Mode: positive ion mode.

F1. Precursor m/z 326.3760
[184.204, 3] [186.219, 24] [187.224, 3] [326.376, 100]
Composition C22H48N+; not identified further. This scan alone may not settle the call. tR 8.8 min.

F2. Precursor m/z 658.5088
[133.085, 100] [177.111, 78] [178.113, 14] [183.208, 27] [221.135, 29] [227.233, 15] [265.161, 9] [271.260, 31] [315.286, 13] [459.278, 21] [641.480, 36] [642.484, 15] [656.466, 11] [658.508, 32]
[M+NH4]+ of C33H68O11; a weak lead is C13-Alcohol-10-ethoxylate, CCCCCCCCCCCCCOCCOCCOCCOCCOCCOCCOCCOCCOCCOCCO or something close to it. Class: Organooxygen compounds. tR 9.1 min.
Peaks:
  133.085 = C6H13O3+
  177.111 = C8H17O4+
  221.135 = C17H17+
  265.161 = C19H21O+
  271.260 = C17H35O2+
  315.286 = C19H39O3+
  459.278 = C20H43O11+ loss of C13H29N
  641.480 = C33H69O11+ loss of NH3
  658.508 = precursor
Structure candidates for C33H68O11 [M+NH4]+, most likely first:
  C13-Alcohol-10-ethoxylate, CCCCCCCCCCCCCOCCOCCOCCOCCOCCOCCOCCOCCOCCOCCO: 41%
  CC(C)CCCCCCCCCCOCCOCCOCCOCCOCCOCCOCCOCCOCCOCCO: 4%
  something else: 55%

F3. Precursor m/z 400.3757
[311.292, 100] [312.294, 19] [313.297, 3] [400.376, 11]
[M]+ of C24H50NO3; a weak lead is 2-hydroxyethyl-dimethyl-(2-octadecanoyloxyethyl)azanium, CCCCCCCCCCCCCCCCCC(=O)OCC[N+](C)(C)CCO or something close to it. tR 9.1 min.
Peaks:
  311.292 = C20H39O2+ loss of C4H11NO
  400.376 = precursor
Structure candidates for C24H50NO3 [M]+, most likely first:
  2-hydroxyethyl-dimethyl-(2-octadecanoyloxyethyl)azanium, CCCCCCCCCCCCCCCCCC(=O)OCC[N+](C)(C)CCO: 59%
  something else: 41%

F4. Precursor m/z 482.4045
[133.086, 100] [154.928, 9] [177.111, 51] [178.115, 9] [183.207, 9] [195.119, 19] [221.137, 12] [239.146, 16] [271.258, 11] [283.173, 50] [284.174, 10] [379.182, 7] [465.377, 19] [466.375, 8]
Ion C25H56NO7+, likely [M+NH4]+ of C25H52O7; structure open. Class: Organooxygen compounds. tR 9.2 min.
Peaks:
  283.173 = C12H27O7+ loss of C13H29N
  465.377 = C25H53O7+ loss of NH3
  466.375 = C24H52NO7+ loss of CH4
Structure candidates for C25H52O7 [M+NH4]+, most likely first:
  CCCCCCCCCCCCCOCCOCCOCCOCCOCCOCCO: 24%
  CCCCCCCCCCCC(C)OCCOCCOCCOCCOCCOCCO (in silico): 8%
  something else: 68%

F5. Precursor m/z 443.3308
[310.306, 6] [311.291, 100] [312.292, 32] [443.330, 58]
Ion C23H48NaO6+, likely [M+Na]+ of C23H48O6; structure open. Class: Organooxygen compounds. Another ion of the same compound would help confirm this. tR 9.4 min.
Peaks:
  311.291 = C20H39O2+ loss of C3H9NaO4
  443.330 = precursor

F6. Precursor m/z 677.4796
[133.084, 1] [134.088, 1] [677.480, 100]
[M+Na]+ of C34H70O11; a weak lead is CCCCCCCCCCCCCCOCCOCCOCCOCCOCCOCCOCCOCCOCCOCCO or something close to it. Class: Organooxygen compounds. Another ion of the same compound would help confirm this. tR 9.5 min.
Peaks:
  133.084 = C6H13O3+
  677.480 = precursor

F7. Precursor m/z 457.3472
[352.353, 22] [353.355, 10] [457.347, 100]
Ion formula probably C24H50NaO6+. Another ion of the same compound would help confirm this. tR 9.5 min.

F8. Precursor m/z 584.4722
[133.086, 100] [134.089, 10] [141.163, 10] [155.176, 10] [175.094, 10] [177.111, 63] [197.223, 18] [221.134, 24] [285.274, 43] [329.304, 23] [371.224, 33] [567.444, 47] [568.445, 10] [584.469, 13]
[M+NH4]+ of C30H62O9; a weak lead is CCCCCCCCCCCCCCOCCOCCOCCOCCOCCOCCOCCOCCO or something close to it. Class: Organooxygen compounds. tR 9.6 min.
Peaks:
  133.086 = C6H13O3+
  141.163 = C10H21+
  177.111 = C8H17O4+
  221.134 = C17H17+
  371.224 = C16H35O9+
  567.444 = C30H63O9+ loss of NH3
  584.469 = precursor
Structure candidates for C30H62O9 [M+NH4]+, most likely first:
  CCCCCCCCCCCCCCOCCOCCOCCOCCOCCOCCOCCOCCO: 52%
  something else: 48%

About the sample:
Organism listed for the study: Homo sapiens
Mass spectrometer: maXis
This injection: health: no asthma; material: child mattress dust
Project: Mattress Dust
